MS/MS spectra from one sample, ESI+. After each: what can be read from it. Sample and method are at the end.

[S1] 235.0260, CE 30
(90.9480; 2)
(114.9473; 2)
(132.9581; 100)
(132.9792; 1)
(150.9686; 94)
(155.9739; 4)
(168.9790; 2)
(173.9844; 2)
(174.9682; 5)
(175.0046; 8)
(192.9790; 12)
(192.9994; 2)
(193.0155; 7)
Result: Reads as inorganic or metal-containing ion. Confidence 0.80. The spectrum may be mixed. Retention 7.5 min.

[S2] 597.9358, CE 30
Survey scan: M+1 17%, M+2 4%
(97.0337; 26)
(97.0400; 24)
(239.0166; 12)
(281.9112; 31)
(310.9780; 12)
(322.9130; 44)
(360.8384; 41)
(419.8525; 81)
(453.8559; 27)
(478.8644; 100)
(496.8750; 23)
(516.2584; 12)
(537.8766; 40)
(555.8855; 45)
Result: Reads as inorganic or metal-containing ion. Confidence 0.80. Retention 7.5 min.

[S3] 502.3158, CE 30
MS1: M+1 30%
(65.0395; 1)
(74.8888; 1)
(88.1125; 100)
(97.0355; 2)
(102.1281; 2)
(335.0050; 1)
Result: Fragments with one fitting formula: 88.1125 C5H14N+. Candidate ion formulas, none certain: C29H44NO6+ 0.90. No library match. Retention 7.5 min.

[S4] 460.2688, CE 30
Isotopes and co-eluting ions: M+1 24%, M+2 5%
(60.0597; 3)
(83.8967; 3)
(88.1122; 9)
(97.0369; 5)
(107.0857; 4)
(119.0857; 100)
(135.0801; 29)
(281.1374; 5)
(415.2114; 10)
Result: Fragments with one fitting formula: 119.0857 C9H11+, 88.1122 C5H14N+. Formula: undetermined. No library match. Retention 7.5 min.

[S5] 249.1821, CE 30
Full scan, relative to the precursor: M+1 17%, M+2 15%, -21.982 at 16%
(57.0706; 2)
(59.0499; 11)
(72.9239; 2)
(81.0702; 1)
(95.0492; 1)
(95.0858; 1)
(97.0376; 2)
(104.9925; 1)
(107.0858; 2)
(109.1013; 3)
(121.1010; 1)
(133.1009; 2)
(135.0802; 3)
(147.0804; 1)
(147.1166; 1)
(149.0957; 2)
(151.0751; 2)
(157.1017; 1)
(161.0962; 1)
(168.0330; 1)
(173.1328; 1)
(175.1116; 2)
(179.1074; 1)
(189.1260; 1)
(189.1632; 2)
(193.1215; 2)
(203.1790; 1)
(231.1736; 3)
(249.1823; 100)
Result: C14H26NaO2+; most likely C14H26O2 as [M+Na]+. No structure assigned. This ion alone may not settle the call. Confidence 0.75. Retention 7.6 min.
Peak formulas, by exact mass: 57.0706 C4H9+; 59.0499 C3H7O+; 81.0702 C6H9+; 95.0492 C6H7O+; 95.0858 C7H11+; 107.0858 C8H11+; 109.1013 C8H13+; 121.1010 C9H13+; 133.1009 C10H13+; 147.1166 C11H15+; 189.1260 C11H18NaO+ loss of C3H8O; 249.1823 precursor

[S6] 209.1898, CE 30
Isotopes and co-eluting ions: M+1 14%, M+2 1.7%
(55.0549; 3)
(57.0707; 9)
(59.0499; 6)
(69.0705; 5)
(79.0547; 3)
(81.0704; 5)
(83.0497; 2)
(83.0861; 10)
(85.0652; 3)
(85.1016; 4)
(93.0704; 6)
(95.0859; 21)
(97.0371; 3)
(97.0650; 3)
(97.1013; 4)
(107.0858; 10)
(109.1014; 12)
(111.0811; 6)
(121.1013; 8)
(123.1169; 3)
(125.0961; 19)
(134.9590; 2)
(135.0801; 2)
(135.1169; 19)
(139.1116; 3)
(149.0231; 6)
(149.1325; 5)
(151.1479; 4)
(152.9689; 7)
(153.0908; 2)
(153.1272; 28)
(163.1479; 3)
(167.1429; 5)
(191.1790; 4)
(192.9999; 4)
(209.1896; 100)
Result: Ion formula C14H25O+; adduct and structure open. Confidence 1.00. Retention 7.6 min.
Peak formulas, by exact mass: 55.0549 C4H7+; 57.0707 C4H9+; 59.0499 C3H7O+; 69.0705 C5H9+; 79.0547 C6H7+; 81.0704 C6H9+; 83.0497 C5H7O+; 83.0861 C6H11+; 85.0652 C5H9O+; 85.1016 C6H13+; 93.0704 C7H9+; 95.0859 C7H11+; 97.0650 C6H9O+; 97.1013 C7H13+; 107.0858 C8H11+; 109.1014 C8H13+; 111.0811 C7H11O+ loss of C7H14; 121.1013 C9H13+ loss of C5H12O; 123.1169 C9H15+ loss of C5H10O; 125.0961 C8H13O+ loss of C6H12; 135.1169 C10H15+ loss of C4H10O; 139.1116 C9H15O+ loss of C5H10; 149.1325 C11H17+ loss of C3H8O; 151.1479 C11H19+ loss of C3H6O; 153.1272 C10H17O+ loss of C4H8; 163.1479 C12H19+ loss of C2H6O; 167.1429 C11H19O+ loss of C3H6; 191.1790 C14H23+ loss of H2O; 209.1896 precursor
Possible structures for C14H26O2 [M+H-H2O]+ (probability): 2,4,7,9-Tetramethyl-5-decyne-4,7-diol, CC(C)CC(C)(O)C#CC(C)(O)CC(C)C 30%; other 70%

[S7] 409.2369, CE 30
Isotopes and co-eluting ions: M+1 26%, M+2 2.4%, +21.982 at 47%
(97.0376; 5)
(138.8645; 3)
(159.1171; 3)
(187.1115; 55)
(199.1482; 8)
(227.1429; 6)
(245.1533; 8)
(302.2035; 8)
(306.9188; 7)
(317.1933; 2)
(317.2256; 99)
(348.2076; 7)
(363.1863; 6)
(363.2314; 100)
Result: Ion formula C26H33O4+; adduct and structure open. Retention 7.6 min.

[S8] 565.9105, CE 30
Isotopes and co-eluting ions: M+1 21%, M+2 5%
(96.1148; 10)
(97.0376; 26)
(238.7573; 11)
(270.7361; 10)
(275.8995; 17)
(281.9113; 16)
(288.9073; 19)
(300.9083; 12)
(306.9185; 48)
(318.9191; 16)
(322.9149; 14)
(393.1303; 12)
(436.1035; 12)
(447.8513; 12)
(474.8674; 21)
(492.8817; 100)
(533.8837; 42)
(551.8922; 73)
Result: Reads as inorganic or metal-containing ion. Confidence 0.80. Retention 7.6 min.

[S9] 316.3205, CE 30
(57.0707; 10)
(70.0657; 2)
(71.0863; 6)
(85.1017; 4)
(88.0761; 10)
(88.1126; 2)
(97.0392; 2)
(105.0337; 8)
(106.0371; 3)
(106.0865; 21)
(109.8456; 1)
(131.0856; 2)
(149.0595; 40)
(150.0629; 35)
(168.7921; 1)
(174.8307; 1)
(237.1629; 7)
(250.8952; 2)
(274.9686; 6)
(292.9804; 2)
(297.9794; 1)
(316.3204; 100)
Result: Ion formula C19H42NO2+; adduct and structure open. The spectrum may be mixed. Retention 7.6 min.

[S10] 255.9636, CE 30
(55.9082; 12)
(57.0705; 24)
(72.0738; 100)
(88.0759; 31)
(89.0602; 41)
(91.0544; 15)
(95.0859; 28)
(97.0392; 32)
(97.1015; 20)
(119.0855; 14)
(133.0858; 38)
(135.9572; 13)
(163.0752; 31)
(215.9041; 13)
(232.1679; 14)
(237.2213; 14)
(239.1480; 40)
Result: Formula: undetermined. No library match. The spectrum may be mixed. Retention 7.6 min.

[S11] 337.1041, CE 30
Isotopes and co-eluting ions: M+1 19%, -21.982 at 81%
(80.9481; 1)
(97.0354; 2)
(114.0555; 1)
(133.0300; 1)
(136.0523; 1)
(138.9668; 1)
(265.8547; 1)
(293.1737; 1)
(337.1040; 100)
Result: Ion formula C18H18NaO5+; adduct and structure open. This ion alone may not settle the call. Retention 7.6 min.

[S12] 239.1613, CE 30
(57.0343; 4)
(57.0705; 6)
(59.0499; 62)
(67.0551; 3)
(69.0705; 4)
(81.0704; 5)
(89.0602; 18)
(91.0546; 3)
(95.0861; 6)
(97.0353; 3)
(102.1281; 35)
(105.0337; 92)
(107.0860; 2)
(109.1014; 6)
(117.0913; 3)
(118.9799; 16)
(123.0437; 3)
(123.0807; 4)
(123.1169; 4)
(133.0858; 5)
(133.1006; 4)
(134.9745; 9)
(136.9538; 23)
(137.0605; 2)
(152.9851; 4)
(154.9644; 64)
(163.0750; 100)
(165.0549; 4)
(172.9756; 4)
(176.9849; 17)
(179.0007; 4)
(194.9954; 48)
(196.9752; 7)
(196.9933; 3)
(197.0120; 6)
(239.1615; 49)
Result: Tentative composition C12H24NaO3+. This spectrum alone may not be enough to confirm it. Some main peaks are unassigned, so the spectrum may be mixed. The spectrum may be mixed. Retention 7.6 min.

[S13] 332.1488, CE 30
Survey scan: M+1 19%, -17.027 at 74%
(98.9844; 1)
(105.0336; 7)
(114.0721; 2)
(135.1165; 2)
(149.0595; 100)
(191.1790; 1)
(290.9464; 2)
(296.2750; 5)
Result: [M+NH4]+ of C18H18O5, probably Diethylene glycol dibenzoate, O=C(OCCOCCOC(=O)c1ccccc1)c1ccccc1. Class: Benzene and substituted derivatives. Confidence 0.79. Retention 7.6 min.
Peak formulas, by exact mass: 105.0336 C7H5O+ benzoyl; 149.0595 C9H9O2+
Possible structures for C18H18O5 [M+NH4]+ (probability): Diethylene glycol dibenzoate, O=C(OCCOCCOC(=O)c1ccccc1)c1ccccc1 79%; 1-(1-benzoyloxyethoxy)ethyl benzoate, CC(OC(=O)c1ccccc1)OC(C)OC(=O)c1ccccc1 4%; other 17%

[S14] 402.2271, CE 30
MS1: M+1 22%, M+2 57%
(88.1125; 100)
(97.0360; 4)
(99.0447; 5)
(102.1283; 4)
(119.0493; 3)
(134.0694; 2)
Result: Candidate ion formulas, none certain: C23H32NO5+ 0.86. If right, neutral C23H31NO5, [M+H]+. If C23H32NO5+: fragments: 102.1283 C6H16N+, 99.0447 C5H7O2+, 88.1125 C5H14N+. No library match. Retention 7.6 min.

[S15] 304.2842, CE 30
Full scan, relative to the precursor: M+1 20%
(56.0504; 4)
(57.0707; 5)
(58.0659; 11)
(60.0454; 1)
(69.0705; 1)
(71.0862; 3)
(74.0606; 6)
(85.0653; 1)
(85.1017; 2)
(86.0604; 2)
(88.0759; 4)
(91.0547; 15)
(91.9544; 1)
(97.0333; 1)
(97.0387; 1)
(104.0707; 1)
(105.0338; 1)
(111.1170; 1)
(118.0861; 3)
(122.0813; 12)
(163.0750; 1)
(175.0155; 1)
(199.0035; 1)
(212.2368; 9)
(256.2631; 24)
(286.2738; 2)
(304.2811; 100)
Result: Fragments with one fitting formula: 122.0813 C4H12NO3+, 118.0861 C5H12NO2+, 91.0547 C7H7+, 88.0759 C4H10NO+, 86.0604 C4H8NO+, 85.1017 C6H13+, 74.0606 C3H8NO+, 71.0862 C5H11+. Commonly read as 91.0547 (benzyl or tropylium), though other structures fit. Formula: undetermined. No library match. Retention 7.7 min.

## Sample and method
Organism: Mus musculus
MS platform: Thermo Q Exactive Plus Orbitrap
Strain: N2A Piezo1 knockout cell line
Time: 48 hours after transfection
Material: Neuro2A cells
Method: positive ionization, reversed phase lipidomics
Sample: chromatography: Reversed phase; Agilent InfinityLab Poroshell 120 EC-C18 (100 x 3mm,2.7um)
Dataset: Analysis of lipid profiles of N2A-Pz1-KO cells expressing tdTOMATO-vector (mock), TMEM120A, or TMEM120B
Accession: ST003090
